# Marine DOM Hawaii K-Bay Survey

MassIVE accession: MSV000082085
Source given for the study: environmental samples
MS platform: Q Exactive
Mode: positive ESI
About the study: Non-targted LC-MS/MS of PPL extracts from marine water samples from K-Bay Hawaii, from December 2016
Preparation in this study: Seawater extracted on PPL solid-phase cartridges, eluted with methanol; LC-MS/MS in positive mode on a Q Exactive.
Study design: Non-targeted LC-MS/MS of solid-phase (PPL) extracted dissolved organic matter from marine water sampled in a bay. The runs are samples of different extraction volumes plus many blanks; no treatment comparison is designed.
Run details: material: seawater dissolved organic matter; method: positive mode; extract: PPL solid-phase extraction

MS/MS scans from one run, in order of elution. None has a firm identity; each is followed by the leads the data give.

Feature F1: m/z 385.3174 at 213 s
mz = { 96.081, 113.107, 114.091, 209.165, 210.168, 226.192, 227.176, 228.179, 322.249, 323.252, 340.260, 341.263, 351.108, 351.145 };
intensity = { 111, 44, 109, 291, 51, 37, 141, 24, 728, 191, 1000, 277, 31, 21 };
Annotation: Neutral losses: C2H7N to 340.260. Fragments with one fitting formula: 96.081 C6H10N+. Tentative formulas, best first: C20H41N4O3+, score 0.29.

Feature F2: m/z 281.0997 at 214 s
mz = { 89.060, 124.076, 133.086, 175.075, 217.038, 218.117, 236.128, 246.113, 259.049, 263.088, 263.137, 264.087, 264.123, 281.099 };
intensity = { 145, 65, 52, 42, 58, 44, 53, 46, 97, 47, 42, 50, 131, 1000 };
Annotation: The ion is C12H18NaO6+. This ion alone may not settle the call.

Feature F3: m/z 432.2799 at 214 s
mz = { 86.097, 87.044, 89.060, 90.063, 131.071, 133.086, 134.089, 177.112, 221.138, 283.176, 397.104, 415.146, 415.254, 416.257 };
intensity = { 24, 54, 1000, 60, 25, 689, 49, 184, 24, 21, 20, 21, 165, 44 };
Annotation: Likely Nonaethylene glycol, OCCOCCOCCOCCOCCOCCOCCOCCOCCO (C18H38O10, [M+NH4]+). Likely class: Organooxygen compounds.
Candidates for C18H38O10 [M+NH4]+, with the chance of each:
  0.87 Nonaethylene glycol, OCCOCCOCCOCCOCCOCCOCCOCCOCCO
  0.13 other
Peak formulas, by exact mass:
  m/z 87.044 C4H7O2+
  m/z 89.060 C4H9O2+ from *CCOCCO
  m/z 133.086 C6H13O3+ from *CCOCCOCCO
  m/z 177.112 C8H17O4+ from *CCOCCOCCOCCO
  m/z 415.254 C18H39O10+

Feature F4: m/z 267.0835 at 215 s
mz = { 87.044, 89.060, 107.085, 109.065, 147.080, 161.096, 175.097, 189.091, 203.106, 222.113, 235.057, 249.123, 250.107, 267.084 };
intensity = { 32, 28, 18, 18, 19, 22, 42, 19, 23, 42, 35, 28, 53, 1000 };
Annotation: Neutral losses: CH4O to 235.057. Fragments with one fitting formula: 107.085 C8H11+, 89.060 C4H9O2+, 87.044 C4H7O2+.

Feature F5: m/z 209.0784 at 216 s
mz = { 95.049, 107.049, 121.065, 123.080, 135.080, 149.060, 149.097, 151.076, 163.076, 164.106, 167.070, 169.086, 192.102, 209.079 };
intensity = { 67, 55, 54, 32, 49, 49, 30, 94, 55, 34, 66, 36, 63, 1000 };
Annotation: Best ion formula, uncertain: C9H14NaO4+.
Peak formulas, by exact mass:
  m/z 95.049 C6H7O+
  m/z 107.049 C7H7O+
  m/z 121.065 C8H9O+
  m/z 123.080 C8H11O+
  m/z 135.080 C9H11O+
  m/z 149.060 C9H9O2+
  m/z 151.076 C9H11O2+
  m/z 167.070 C9H11O3+
  m/z 169.086 C9H13O3+
  m/z 209.079 precursor

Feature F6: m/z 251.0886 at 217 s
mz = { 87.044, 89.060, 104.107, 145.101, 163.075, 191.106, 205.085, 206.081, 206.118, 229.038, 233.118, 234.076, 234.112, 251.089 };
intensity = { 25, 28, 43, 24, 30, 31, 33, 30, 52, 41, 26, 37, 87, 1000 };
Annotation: Fragments with one fitting formula: 104.107 C5H14NO+, 89.060 C4H9O2+, 87.044 C4H7O2+.

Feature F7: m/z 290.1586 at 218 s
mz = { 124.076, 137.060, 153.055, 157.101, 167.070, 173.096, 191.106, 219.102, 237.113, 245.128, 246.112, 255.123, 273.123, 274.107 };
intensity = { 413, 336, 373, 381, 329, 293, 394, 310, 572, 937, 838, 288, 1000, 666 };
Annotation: Neutral losses: H2O + NH3 to 255.123. Fragments with one fitting formula: 157.101 C12H13+.

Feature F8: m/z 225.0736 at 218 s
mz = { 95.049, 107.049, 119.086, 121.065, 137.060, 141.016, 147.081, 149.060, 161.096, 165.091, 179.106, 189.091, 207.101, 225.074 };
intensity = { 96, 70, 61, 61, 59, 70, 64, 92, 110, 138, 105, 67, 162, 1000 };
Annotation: Best ion formula, uncertain: C9H14NaO5+.
Peak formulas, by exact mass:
  m/z 95.049 C6H7O+
  m/z 107.049 C7H7O+
  m/z 121.065 C8H9O+
  m/z 137.060 C8H9O2+
  m/z 141.016 C4H6NaO4+
  m/z 149.060 C9H9O2+
  m/z 225.074 precursor
